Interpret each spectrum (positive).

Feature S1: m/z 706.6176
strong (>30%): 255.232 [C16H31O2+] 283.263 [C18H35O2+]
medium (5-30%): 57.071 [C4H9+] 59.050 [C3H7O+] 71.086 [C5H11+] 89.060 269.247 [C17H33O2+] 284.266
weak (<5%): 85.101 [C6H13+] 311.294 [C20H39O2+]
Annotation: [M+NH4]+ of C40H80O8; a weak lead is CCCCCCCCCCCCCCCC(=O)OCCOCCOCCOCCOCCOCCOCCCCCCCCCCCC or something close to it. (p = 0.64). Retention time: 11.6 min.
Chance of each structure for C40H80O8 [M+NH4]+: CCCCCCCCCCCCCCCC(=O)OCCOCCOCCOCCOCCOCCOCCCCCCCCCCCC (0.64); none of these (0.36)

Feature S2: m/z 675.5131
strong (>30%): 675.515 [C39H72NaO7+ precursor]
medium (5-30%): 57.034 [C3H5O+] 57.070 [C4H9+] 59.049 [C3H7O+] 71.085 [C5H11+] 95.085 [C7H11+] 101.060 [C5H9O2+] 117.091 [C6H13O2+] 153.052 [C6H10NaO3+] 283.263 [C18H35O2+]
Annotation: Tentative composition C39H72NaO7+. Retention time: 11.7 min.

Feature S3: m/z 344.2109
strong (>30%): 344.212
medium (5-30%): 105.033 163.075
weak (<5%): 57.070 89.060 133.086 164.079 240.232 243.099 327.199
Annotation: Low-mass fragments fit 133.086 C6H13O3+, 89.060 C4H9O2+, 57.070 C4H9+. Retention time: 11.4 min.

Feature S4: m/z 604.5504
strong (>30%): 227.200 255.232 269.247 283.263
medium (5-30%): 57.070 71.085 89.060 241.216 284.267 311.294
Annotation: Formula candidates: C35H74NO6+, score 0.69. If right, neutral C35H70O6, [M+NH4]+. If C35H74NO6+: main product ions: 311.294 C20H39O2+, 283.263 C18H35O2+, 269.247 C17H33O2+, 255.232 C16H31O2+, 241.216 C15H29O2+, 227.200 C14H27O2+, 71.085 C5H11+, 57.070 C4H9+. Retention time: 11.5 min.

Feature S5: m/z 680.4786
strong (>30%): 439.203 [C26H32O4P+] 495.265 [C30H40O4P+] 551.328 [C34H48O4P+] 607.390 [C38H56O4P+] 663.453 [C42H64O4P+]
medium (5-30%): 383.140 [C22H24O4P+] 496.269 552.332 608.394 664.456
Annotation: [M+NH4]+ of C42H63O4P, probably Tris(2,4-di-tert-butylphenyl)phosphate, CC(C)(C)c1ccc(OP(=O)(Oc2ccc(C(C)(C)C)cc2C(C)(C)C)Oc2ccc(C(C)(C)C)cc2C(C)(C)C)c(C(C)(C)C)c1. Likely class: Organic phosphoric acids and derivatives. (p = 0.86). Retention time: 11.2 min.
Chance of each structure for C42H63O4P [M+NH4]+: Tris(2,4-di-tert-butylphenyl)phosphate, CC(C)(C)c1ccc(OP(=O)(Oc2ccc(C(C)(C)C)cc2C(C)(C)C)Oc2ccc(C(C)(C)C)cc2C(C)(C)C)c(C(C)(C)C)c1 (0.86); none of these (0.14)

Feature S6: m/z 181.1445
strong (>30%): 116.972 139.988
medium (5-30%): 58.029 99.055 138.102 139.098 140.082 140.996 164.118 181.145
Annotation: Tentative composition C9H17N4+. This spectrum alone may not be enough to confirm it. Some main peaks are unassigned, so the spectrum may be mixed. Retention time: 11.6 min.

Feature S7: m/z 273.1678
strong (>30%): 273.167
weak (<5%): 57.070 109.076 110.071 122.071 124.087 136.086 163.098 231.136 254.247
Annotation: Low-mass fragments fit 163.098 C8H11N4+, 136.086 C7H10N3+, 124.087 C6H10N3+, 122.071 C6H8N3+, 110.071 C5H8N3+, 109.076 C6H9N2+, 57.070 C4H9+. Retention time: 11.5 min.

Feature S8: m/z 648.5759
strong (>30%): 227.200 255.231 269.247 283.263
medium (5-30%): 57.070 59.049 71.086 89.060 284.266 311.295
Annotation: Formula candidates: C37H78NO7+, score 0.68. If right, neutral C37H74O7, [M+NH4]+. If C37H78NO7+: assigned ions: 311.295 C20H39O2+, 283.263 C18H35O2+, 269.247 C17H33O2+, 255.231 C16H31O2+, 227.200 C14H27O2+, 71.086 C5H11+, 59.049 C3H7O+, 57.070 C4H9+. Retention time: 11.4 min.

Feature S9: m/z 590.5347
strong (>30%): 227.200 [C14H27O2+] 255.232 [C16H31O2+] 283.263 [C18H35O2+]
medium (5-30%): 57.070 [C4H9+] 71.086 [C5H11+] 85.101 [C6H13+] 89.060 199.169 [C12H23O2+] 256.235 269.247 [C17H33O2+]
Annotation: Tentative composition C34H72NO6+. (p = 0.51). Retention time: 11.1 min.

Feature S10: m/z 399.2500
strong (>30%): 55.055 [C4H7+] 57.070 [C4H9+] 83.085 [C6H11+] 101.096 [C6H13O+] 199.073 [C6H16O5P+] 299.161 [C12H28O6P+]
medium (5-30%): 98.984 [H4O4P+] 142.122 143.010 [C2H8O5P+] 372.207
Annotation: [M+H]+ of C18H39O7P, probably Tri(butoxyethyl)phosphate, CCCCOCCOP(=O)(OCCOCCCC)OCCOCCCC. Likely class: Organic phosphoric acids and derivatives. (p = 0.80). Retention time: 11.5 min.
Chance of each structure for C18H39O7P [M+H]+: Tri(butoxyethyl)phosphate, CCCCOCCOP(=O)(OCCOCCCC)OCCOCCCC (0.80); none of these (0.20)

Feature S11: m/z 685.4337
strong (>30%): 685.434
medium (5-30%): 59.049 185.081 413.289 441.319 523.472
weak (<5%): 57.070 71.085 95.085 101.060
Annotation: The ion is C42H63NaO4P+. This ion alone may not settle the call. Retention time: 11.2 min.

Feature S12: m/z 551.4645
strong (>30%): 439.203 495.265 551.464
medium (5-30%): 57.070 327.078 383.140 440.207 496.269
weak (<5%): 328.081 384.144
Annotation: Tentative composition C32H64NaO5+. This ion alone may not settle the call. Retention time: 11.2 min.

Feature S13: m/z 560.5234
strong (>30%): 255.232 [C16H31O2+] 269.247 [C17H33O2+] 283.263 [C18H35O2+]
medium (5-30%): 57.070 [C4H9+] 185.153 [C11H21O2+] 227.200 [C14H27O2+] 241.216 [C15H29O2+] 284.266 311.294 560.521 [C33H70NO5+ precursor]
Annotation: Tentative composition C33H70NO5+. (p = 0.51). Retention time: 11.6 min.

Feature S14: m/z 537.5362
strong (>30%): 282.279 [C18H36NO+]
medium (5-30%): 57.070 [C4H9+] 281.295 [C18H37N2+] 283.283 299.305 [C18H39N2O+] 537.535 [C34H69N2O2+ precursor]
weak (<5%): 71.086 95.085 [C7H11+] 109.101 300.309
Annotation: [M+H]+ of C34H68N2O2; probably N-[2-(hexadecanoylamino)ethyl]hexadecanamide, CCCCCCCCCCCCCCCC(=O)NCCNC(=O)CCCCCCCCCCCCCCC or a near isomer. Likely class: Fatty Acyls. (p = 0.71). Retention time: 11.5 min.
Chance of each structure for C34H68N2O2 [M+H]+: N-[2-(hexadecanoylamino)ethyl]hexadecanamide, CCCCCCCCCCCCCCCC(=O)NCCNC(=O)CCCCCCCCCCCCCCC (0.71); 2-hexyl-N-[2-(2-hexyldecanoylamino)ethyl]decanamide, CCCCCCCCC(CCCCCC)C(=O)NCCNC(=O)C(CCCCCC)CCCCCCCC (0.04); none of these (0.25)

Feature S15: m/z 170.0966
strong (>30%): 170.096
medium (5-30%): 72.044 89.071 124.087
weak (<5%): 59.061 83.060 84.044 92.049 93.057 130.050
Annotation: Tentative composition C12H12N+. Retention time: 11.2 min.

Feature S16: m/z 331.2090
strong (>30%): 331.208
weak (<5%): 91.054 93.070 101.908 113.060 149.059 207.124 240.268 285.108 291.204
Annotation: Low-mass fragments fit 113.060 C6H9O2+, 93.070 C7H9+, 91.054 C7H7+. Retention time: 11.5 min.

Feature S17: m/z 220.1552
strong (>30%): 137.082 [C6H9N4+] 178.108 [C8H12N5+] 179.093 220.155 [C11H18N5+ precursor]
medium (5-30%): 110.071 [C5H8N3+] 112.087 [C5H10N3+] 136.087 [C7H10N3+] 138.102 [C7H12N3+] 161.082 [C8H9N4+] 177.113
Annotation: Tentative composition C11H18N5+. (p = 0.52). Retention time: 11.4 min.

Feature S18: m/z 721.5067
strong (>30%): 58.065 [C3H8N+] 59.061 [C2H7N2+] 60.081 [C3H10N+]
medium (5-30%): 59.049 [C3H7O+]
weak (<5%): 397.274
Annotation: Tentative composition C44H70N2O4P+. This ion alone may not settle the call. (p = 0.59). Retention time: 11.2 min.

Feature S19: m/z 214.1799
strong (>30%): 81.070 [C6H9+] 95.085 [C7H11+] 132.056 161.132 [C12H17+] 173.082 174.090 179.143 [C12H19O+]
medium (5-30%): 85.065 [C5H9O+] 109.101 [C8H13+] 174.077
Annotation: Likely formula C12H20O2 ([M+NH4]+, ion C12H24NO2+). (p = 0.76). Retention time: 11.5 min.

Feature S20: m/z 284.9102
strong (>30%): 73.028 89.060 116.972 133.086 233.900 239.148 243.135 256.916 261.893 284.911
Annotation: Likely inorganic or metal-containing ion. (p = 0.80). Retention time: 11.3 min.

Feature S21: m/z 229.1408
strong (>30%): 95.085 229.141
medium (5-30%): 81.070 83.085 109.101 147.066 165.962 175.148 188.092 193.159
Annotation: No confident match or formula. Retention time: 11.1 min.

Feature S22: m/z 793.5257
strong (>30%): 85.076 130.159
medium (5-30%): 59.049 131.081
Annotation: Low-mass fragments fit 131.081 C5H11N2O2+, 130.159 C8H20N+, 85.076 C4H9N2+, 59.049 C3H7O+. Retention time: 11.3 min.

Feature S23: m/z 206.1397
strong (>30%): 73.065 124.087 [C6H10N3+] 137.082 [C6H9N4+] 148.087 [C8H10N3+] 163.098 [C8H11N4+] 164.093 [C7H10N5+] 165.077 165.113 [C8H13N4+] 189.113 [C10H13N4+] 206.140 [C10H16N5+ precursor]
Annotation: Tentative composition C10H16N5+. (p = 0.88). Retention time: 11.1 min.

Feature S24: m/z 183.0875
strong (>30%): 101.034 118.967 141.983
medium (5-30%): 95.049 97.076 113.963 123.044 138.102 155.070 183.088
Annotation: Low-mass fragments fit 155.070 C8H11O3+, 123.044 C7H7O2+, 101.034 C3H5N2O2+, 97.076 C5H9N2+. Retention time: 11.1 min.

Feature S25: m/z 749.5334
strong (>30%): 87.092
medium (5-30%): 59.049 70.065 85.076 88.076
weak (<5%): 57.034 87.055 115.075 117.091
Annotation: Low-mass fragments fit 88.076 C4H10NO+, 87.092 C4H11N2+, 85.076 C4H9N2+, 70.065 C4H8N+, 59.049 C3H7O+. Retention time: 11.3 min.

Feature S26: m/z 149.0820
strong (>30%): 67.029 [C3H3N2+] 149.082 [C7H9N4+ precursor]
medium (5-30%): 105.033 107.060 [C6H7N2+] 108.068 [C6H8N2+•] 109.076 [C6H9N2+] 122.071 [C6H8N3+] 140.082
weak (<5%): 68.049 [C4H6N+] 108.057
Annotation: Likely formula C7H8N4 ([M+H]+, ion C7H9N4+). (p = 0.80). Retention time: 11.6 min.
Chance of each structure for C7H8N4 [M+H]+: (4,6-Dimethylpyrimidin-2-yl)cyanamide, Cc1cc(C)nc(NC#N)n1 (0.18); (2,6-dimethylpyrimidin-4-yl)cyanamide, Cc1cc(NC#N)nc(C)n1 (0.10); 5,7-dimethyl-[1,2,4]triazolo[1,5-a]pyrimidine, Cc1cc(C)n2ncnc2n1 (0.06); none of these (0.66)

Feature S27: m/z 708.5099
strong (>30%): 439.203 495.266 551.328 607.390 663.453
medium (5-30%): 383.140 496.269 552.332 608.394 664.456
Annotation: Mass differences fit C2H7N to 663.453. Formula candidates: C46H66N3O3+, score 0.09. Retention time: 11.2 min.

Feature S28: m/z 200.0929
strong (>30%): 118.040 [C6H4N3+] 136.050 158.154 159.066 [C8H7N4+] 160.074 [C8H8N4+•] 200.093 [C10H10N5+ precursor]
medium (5-30%): 66.034 [C4H4N+] 74.096 90.977 109.040
Annotation: Tentative composition C10H10N5+. (p = 0.79). Retention time: 11.7 min.

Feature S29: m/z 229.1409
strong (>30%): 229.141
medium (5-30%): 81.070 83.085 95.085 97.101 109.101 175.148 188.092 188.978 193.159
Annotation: No confident match or formula. Retention time: 11.5 min.

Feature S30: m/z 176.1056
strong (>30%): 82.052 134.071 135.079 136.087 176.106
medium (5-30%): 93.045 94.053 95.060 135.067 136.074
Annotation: Low-mass fragments fit 136.087 C7H10N3+, 135.067 C6H7N4+, 134.071 C7H8N3+. Retention time: 11.3 min.

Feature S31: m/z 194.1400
strong (>30%): 89.060 110.071 [C5H8N3+] 111.092 [C6H11N2+] 112.087 [C5H10N3+] 136.087 [C7H10N3+] 151.097 [C7H11N4+] 153.055 153.113 [C7H13N4+] 177.113 194.140 [C9H16N5+ precursor]
Annotation: Tentative composition C9H16N5+. (p = 0.88). Retention time: 11.3 min.

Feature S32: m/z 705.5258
strong (>30%): 705.526 [C40H74NaO8+ precursor]
medium (5-30%): 57.070 [C4H9+] 59.049 [C3H7O+] 71.086 [C5H11+] 169.047 [C6H10NaO4+] 255.232 [C16H31O2+] 283.263 [C18H35O2+] 449.286 [C24H42NaO6+] 463.302 [C25H44NaO6+] 537.488 [C34H65O4+]
Annotation: Tentative composition C40H74NaO8+. Retention time: 11.6 min.

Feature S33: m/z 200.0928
strong (>30%): 118.040 [C6H4N3+] 136.050 158.154 159.066 [C8H7N4+] 160.074 [C8H8N4+•] 200.093 [C10H10N5+ precursor]
medium (5-30%): 66.034 [C4H4N+] 74.096 90.977 120.056 [C6H6N3+]
Annotation: Tentative composition C10H10N5+. (p = 0.79). Retention time: 11.1 min.

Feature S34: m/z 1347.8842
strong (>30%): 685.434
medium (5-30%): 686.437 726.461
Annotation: Tentative composition C84H126NaO8P2+. This ion alone may not settle the call. Some main peaks are unassigned, so the spectrum may be mixed. Retention time: 11.3 min.

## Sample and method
Source given for the study: built environment
MS platform: Q Exactive
Study design: Surfaces in office, research and teaching buildings were swabbed to profile the chemical makeup of the built environment. The design compares building types and surface materials, with blanks, pooled QC and standards as controls.
Run details: method: C18 positive ESI Q Exactive Plus; material: metal surface swab; extract: 50% ethanol; setting: office building; surface location: stair_handrail
Title: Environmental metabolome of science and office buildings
